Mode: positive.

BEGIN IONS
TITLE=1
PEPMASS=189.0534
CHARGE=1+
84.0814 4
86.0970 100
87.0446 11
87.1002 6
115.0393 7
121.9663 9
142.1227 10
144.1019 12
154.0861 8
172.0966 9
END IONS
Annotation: Low-mass fragments fit 115.0393 C5H7O3+, 87.0446 C4H7O2+. No confident formula. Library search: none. RT 0.5 min.

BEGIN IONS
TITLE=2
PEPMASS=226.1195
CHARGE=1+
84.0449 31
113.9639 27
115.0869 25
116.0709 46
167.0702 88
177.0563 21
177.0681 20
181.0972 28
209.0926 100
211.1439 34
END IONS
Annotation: Precursor loses NH3 to 209.0926, CH3NO to 181.0972. Ranked ion formulas (unconfirmed): C10H16N3O3+, score 0.78. Top candidate: [M+H]+ of C10H15N3O3. Assuming C10H16N3O3+: assigned ions: 209.0926 C10H13N2O3+, 181.0972 C9H13N2O2+, 167.0702 C9H11O3+, 116.0709 C5H10NO2+, 115.0869 C5H11N2O+, 84.0449 C4H6NO+. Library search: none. RT 0.5 min.

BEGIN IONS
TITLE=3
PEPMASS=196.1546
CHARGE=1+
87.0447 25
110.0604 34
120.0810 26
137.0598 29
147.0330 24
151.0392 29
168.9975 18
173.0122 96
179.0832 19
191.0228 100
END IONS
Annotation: Ion formula probably C8H22NO4+. The call may need more than this one scan. Some main peaks are unassigned, so the spectrum may be mixed. RT 0.6 min.

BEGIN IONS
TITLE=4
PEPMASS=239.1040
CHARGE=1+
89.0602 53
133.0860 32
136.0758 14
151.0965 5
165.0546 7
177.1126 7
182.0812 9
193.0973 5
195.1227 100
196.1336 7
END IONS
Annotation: Ion formula probably C11H15N2O4+. This scan alone may not settle the call. Some main peaks are unassigned, so the spectrum may be mixed. RT 0.6 min.

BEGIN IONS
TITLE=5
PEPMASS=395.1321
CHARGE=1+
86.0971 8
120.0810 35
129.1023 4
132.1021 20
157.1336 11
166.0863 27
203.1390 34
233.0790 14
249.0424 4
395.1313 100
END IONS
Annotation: Precursor loses C6H10O5 to 233.0790. Low-mass fragments fit 157.1336 C8H17N2O+, 132.1021 C6H14NO2+, 129.1023 C6H13N2O+, 120.0810 C8H10N+, 86.0971 C5H12N+. Commonly read as 120.0810 (phenylalanine immonium), though other structures fit. No confident formula. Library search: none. RT 0.6 min.

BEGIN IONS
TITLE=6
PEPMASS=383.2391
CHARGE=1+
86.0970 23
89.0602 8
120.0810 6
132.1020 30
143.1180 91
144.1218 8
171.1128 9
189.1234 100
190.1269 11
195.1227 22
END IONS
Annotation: Low-mass fragments fit 143.1180 C7H15N2O+, 132.1020 C6H14NO2+, 120.0810 C8H10N+, 89.0602 C4H9O2+, 86.0970 C5H12N+. Commonly read as 86.0970 (leucine or isoleucine immonium), though other structures fit. Ranked ion formulas (unconfirmed): C16H35N2O8+, score 0.09. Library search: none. RT 0.6 min.

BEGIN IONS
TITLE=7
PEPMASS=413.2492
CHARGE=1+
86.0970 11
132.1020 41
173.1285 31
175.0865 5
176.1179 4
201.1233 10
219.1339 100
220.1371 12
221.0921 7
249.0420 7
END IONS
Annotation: Low-mass fragments fit 132.1020 C6H14NO2+, 86.0970 C5H12N+. No confident formula. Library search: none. RT 0.6 min.

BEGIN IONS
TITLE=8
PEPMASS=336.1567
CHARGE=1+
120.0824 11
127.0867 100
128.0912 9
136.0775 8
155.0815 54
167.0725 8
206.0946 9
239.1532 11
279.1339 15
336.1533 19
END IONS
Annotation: Low-mass fragments fit 155.0815 C7H11N2O2+, 127.0867 C6H11N2O+. Ranked ion formulas (unconfirmed): C16H22N3O5+, score 0.21. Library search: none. RT 0.8 min.

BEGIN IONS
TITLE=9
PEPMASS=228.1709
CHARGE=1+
86.0970 69 C5H12N+
87.1003 4
115.0869 100 C5H11N2O+
116.0708 36 C5H10NO2+
116.0900 7
129.1021 2
183.1492 9 C10H19N2O+ (loss of CH3NO)
185.1287 3
211.1090 3
228.1708 10 precursor
END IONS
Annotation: Ion formula probably C11H22N3O2+. RT 0.8 min.

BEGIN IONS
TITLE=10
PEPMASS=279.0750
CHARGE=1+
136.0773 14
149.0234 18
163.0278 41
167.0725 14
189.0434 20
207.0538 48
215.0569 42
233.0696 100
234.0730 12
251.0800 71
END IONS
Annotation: Likely metal adduct ion. RT 0.9 min.

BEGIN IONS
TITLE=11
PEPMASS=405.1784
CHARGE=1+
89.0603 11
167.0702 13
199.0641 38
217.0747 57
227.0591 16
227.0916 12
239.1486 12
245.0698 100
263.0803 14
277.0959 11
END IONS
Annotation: Low-mass fragments fit 89.0603 C4H9O2+. No confident formula. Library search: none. RT 1.0 min.

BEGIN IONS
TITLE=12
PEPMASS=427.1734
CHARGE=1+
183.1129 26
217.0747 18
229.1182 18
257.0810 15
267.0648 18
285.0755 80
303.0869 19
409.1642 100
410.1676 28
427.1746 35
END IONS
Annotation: Precursor loses H2O to 409.1642. No confident formula. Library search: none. RT 1.0 min.

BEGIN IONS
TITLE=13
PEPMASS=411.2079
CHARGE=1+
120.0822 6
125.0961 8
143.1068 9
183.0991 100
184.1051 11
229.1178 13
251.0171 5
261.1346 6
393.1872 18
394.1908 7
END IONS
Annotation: Ion formula probably C24H31N2O2S+. Some main peaks are unassigned, so the spectrum may be mixed. RT 1.0 min.

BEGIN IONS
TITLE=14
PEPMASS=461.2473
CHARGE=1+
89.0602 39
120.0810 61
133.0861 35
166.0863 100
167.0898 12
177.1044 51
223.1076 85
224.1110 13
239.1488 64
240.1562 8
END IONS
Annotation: Low-mass fragments fit 133.0861 C6H13O3+, 120.0810 C8H10N+, 89.0602 C4H9O2+. Commonly read as 133.0861 (polyethylene glycol unit), 120.0810 (phenylalanine immonium), 89.0602 (polyethylene glycol unit), though other structures fit. No confident formula. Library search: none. RT 1.0 min.

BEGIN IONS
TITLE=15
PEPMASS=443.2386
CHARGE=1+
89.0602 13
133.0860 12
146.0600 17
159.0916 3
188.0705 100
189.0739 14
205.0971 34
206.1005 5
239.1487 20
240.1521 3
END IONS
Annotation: Low-mass fragments fit 133.0860 C6H13O3+, 89.0602 C4H9O2+. No confident formula. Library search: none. RT 1.1 min.

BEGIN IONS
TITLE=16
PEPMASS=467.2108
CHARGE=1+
123.0438 2
223.0943 1
267.1198 2
305.1568 93 C12H26NaO7+
306.1602 13
307.1609 1
467.2097 100 precursor
END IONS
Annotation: Ion C18H36NaO12+, likely [M+Na]+ of C18H36O12; structure open. RT 1.6 min.
Candidates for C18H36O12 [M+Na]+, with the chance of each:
  OCCOCCOCCOCCOCCOCCOC1OC(CO)C(O)C(O)C1O (in silico) (0.16)
  not listed (0.84)

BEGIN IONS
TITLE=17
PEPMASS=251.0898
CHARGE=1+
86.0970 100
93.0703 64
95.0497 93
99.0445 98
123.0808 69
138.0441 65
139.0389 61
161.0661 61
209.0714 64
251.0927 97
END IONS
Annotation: Low-mass fragments fit 123.0808 C8H11O+, 99.0445 C5H7O2+, 95.0497 C6H7O+, 93.0703 C7H9+, 86.0970 C5H12N+. Commonly read as 86.0970 (leucine or isoleucine immonium), though other structures fit. No confident formula. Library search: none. RT 1.6 min.

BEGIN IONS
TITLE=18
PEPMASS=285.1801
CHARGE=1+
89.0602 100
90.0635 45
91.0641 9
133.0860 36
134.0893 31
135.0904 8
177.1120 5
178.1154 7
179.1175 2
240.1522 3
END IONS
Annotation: Low-mass fragments fit 133.0860 C6H13O3+, 89.0602 C4H9O2+. Commonly read as 133.0860 (polyethylene glycol unit), 89.0602 (polyethylene glycol unit), though other structures fit. No confident formula. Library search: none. RT 1.6 min.

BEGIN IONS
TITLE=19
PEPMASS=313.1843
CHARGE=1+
87.0445 26 C4H7O2+
89.0602 100 C4H9O2+
103.0393 97 C4H7O3+
131.0703 21 C6H11O3+
133.0859 59 C6H13O3+
149.0596 65 C9H9O2+
151.0389 53 C8H7O3+
177.1121 19 C8H17O4+
283.1749 18 C12H27O7+ (loss of CH2O)
297.1544 35 C12H25O8+ (loss of CH4)
END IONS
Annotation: Ion formula probably C13H29O8+. RT 1.6 min.

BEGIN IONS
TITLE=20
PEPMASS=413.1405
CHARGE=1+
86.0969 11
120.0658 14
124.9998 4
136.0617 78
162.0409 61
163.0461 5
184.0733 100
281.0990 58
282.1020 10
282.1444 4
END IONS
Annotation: Precursor loses C5H8O4 to 281.0990. Low-mass fragments fit 120.0658 C4H10NO3+, 86.0969 C5H12N+. No confident formula. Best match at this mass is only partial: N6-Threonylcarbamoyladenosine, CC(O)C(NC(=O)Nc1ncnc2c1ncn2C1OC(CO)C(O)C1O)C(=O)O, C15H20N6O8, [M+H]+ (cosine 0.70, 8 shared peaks). RT 1.8 min.

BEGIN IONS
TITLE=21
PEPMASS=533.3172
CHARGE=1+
87.0446 11 C4H7O2+
89.0602 100 C4H9O2+
90.0635 5
101.0601 14 C5H9O2+
133.0860 81 C6H13O3+
134.0893 6
137.0597 7 C8H9O2+
145.0859 13 C7H13O3+
177.1121 16 C8H17O4+
189.1120 4 C9H17O4+
END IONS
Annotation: [M+H]+ of C23H48O13; a weak lead is OCCOCCOCCOCC(COCCOCCO)(COCCOCCO)COCCOCCO or something close to it. RT 2.2 min.

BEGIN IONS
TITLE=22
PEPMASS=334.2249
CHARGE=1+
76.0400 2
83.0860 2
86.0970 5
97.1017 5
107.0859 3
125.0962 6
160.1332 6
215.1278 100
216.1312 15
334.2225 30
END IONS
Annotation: Low-mass fragments fit 125.0962 C8H13O+, 97.1017 C7H13+. No confident formula. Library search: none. RT 2.3 min.

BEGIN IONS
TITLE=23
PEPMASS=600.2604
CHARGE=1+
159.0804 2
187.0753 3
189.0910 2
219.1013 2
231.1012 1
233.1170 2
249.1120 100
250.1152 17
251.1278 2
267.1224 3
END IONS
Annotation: Ranked ion formulas (unconfirmed): C23H42N3O15+, score 0.56. Top candidate: [M+H]+ of C23H41N3O15. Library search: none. RT 2.4 min.

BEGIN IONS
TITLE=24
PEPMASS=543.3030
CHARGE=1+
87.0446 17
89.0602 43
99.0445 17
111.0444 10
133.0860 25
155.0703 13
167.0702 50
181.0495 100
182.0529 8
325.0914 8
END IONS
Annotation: Low-mass fragments fit 155.0703 C8H11O3+, 133.0860 C6H13O3+, 111.0444 C6H7O2+, 99.0445 C5H7O2+, 89.0602 C4H9O2+, 87.0446 C4H7O2+. Commonly read as 133.0860 (polyethylene glycol unit), 89.0602 (polyethylene glycol unit), though other structures fit. No confident formula. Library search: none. RT 2.4 min.

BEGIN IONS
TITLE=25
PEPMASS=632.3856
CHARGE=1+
87.0446 36 C4H7O2+
89.0602 100 C4H9O2+
99.0445 34 C5H7O2+
111.0443 20 C6H7O2+
133.0860 79 C6H13O3+
155.0701 27 C8H11O3+
177.1121 23 C8H17O4+
181.0493 33 C9H9O4+
587.3278 34 C26H51O14+ (loss of C2H7N)
632.3843 26 precursor
END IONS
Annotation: Ion formula probably C28H58NO14+. This ion alone may not settle the call. RT 2.4 min.

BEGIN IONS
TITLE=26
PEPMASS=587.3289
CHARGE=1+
83.0497 9 C5H7O+
87.0446 40 C4H7O2+
89.0602 100 C4H9O2+
99.0444 36 C5H7O2+
111.0443 21 C6H7O2+
125.0598 9 C7H9O2+
133.0860 59 C6H13O3+
155.0701 21 C8H11O3+
177.1120 12 C8H17O4+
181.0493 8 C9H9O4+
END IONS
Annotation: Ion C26H51O14+, likely [M+H]+ of C26H50O14; structure open. RT 2.4 min.
Candidates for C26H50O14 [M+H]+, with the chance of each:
  OCCOCCOCCOCCOCCOC1COC2C(OCCOCCOCCOCCOCCO)COC12 (in silico) (0.09)
  O=C(CCCCC(=O)OCCOCCOCCOCCOCCO)OCCOCCOCCOCCOCCO (in silico) (0.04)
  not listed (0.87)

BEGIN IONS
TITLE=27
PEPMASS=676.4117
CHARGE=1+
87.0446 35 C4H7O2+
89.0602 100 C4H9O2+
99.0445 30 C5H7O2+
111.0444 19 C6H7O2+
133.0860 69 C6H13O3+
155.0703 23 C8H11O3+
177.1120 20 C8H17O4+
181.0494 11 C9H9O4+
631.3547 21 C28H55O15+ (loss of C2H7N)
676.4111 20 precursor
END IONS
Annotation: Ion formula probably C30H62NO15+. RT 2.5 min.
Candidates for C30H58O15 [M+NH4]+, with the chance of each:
  CCOCCOCCOCCOCCOCCOC1COC2C(OCCOCCOCCOCCOCCOCCO)COC12 (in silico) (0.12)
  not listed (0.88)

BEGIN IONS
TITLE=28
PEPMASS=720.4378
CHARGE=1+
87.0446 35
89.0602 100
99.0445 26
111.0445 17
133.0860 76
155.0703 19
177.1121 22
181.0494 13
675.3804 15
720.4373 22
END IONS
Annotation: Precursor loses C2H7N to 675.3804. Low-mass fragments fit 133.0860 C6H13O3+, 111.0445 C6H7O2+, 99.0445 C5H7O2+, 89.0602 C4H9O2+, 87.0446 C4H7O2+. Commonly read as 133.0860 (polyethylene glycol unit), 89.0602 (polyethylene glycol unit), though other structures fit. Ranked ion formulas (unconfirmed): C32H66NO16+, score 0.40. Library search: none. RT 2.6 min.

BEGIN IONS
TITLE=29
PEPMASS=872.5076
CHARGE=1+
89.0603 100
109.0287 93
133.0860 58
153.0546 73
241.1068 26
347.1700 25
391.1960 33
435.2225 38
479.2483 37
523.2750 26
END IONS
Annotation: Low-mass fragments fit 133.0860 C6H13O3+, 109.0287 C6H5O2+, 89.0603 C4H9O2+. Commonly read as 133.0860 (polyethylene glycol unit), 89.0603 (polyethylene glycol unit), though other structures fit. No confident formula. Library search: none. RT 2.6 min.

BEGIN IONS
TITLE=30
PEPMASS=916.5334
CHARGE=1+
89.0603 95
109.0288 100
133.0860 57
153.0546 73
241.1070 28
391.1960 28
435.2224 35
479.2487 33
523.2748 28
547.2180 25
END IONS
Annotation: Low-mass fragments fit 153.0546 C8H9O3+, 133.0860 C6H13O3+, 109.0288 C6H5O2+, 89.0603 C4H9O2+. Commonly read as 133.0860 (polyethylene glycol unit), 89.0603 (polyethylene glycol unit), though other structures fit. No confident formula. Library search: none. RT 2.7 min.

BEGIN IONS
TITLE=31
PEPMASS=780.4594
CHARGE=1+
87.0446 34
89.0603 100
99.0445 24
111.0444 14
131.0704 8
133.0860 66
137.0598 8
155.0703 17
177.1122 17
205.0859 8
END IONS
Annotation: Low-mass fragments fit 133.0860 C6H13O3+, 131.0704 C6H11O3+, 111.0444 C6H7O2+, 99.0445 C5H7O2+, 89.0603 C4H9O2+, 87.0446 C4H7O2+. Commonly read as 133.0860 (polyethylene glycol unit), 89.0603 (polyethylene glycol unit), though other structures fit. No confident formula. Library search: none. RT 2.7 min.

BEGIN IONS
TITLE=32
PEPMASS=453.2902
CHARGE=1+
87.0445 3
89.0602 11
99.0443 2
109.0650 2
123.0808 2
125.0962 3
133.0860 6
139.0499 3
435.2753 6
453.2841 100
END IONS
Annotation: Low-mass fragments fit 139.0499 C6H7N2O2+, 133.0860 C6H13O3+, 125.0962 C8H13O+, 123.0808 C8H11O+, 109.0650 C7H9O+, 99.0443 C5H7O2+, 89.0602 C4H9O2+, 87.0445 C4H7O2+. Commonly read as 133.0860 (polyethylene glycol unit), 89.0602 (polyethylene glycol unit), though other structures fit. No confident formula. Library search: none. RT 3.2 min.

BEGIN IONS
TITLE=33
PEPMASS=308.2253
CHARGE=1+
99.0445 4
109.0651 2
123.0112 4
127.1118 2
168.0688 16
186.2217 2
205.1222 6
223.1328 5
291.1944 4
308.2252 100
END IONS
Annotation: Low-mass fragments fit 99.0445 C5H7O2+. No confident formula. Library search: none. RT 3.7 min.

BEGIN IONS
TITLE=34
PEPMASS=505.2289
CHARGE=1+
83.0861 20 C6H11+
101.0602 19 C5H9O2+
111.0444 30 C6H7O2+
175.0967 29 C8H15O4+
185.0808 52 C9H13O4+
203.0909 21 C9H15O5+
213.1120 100 C11H17O4+
231.1224 29 C11H19O5+
341.1592 25 C17H25O7+
359.1700 56 C17H27O8+
END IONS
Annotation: Ion formula probably C23H37O12+. RT 3.7 min.

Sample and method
Listed for the study as a whole: Homo sapiens, environmental samples
MS platform: Orbitrap (Q-Exactive)
Study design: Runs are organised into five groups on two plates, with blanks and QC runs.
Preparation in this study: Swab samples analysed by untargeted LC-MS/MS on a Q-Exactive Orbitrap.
Material: swab
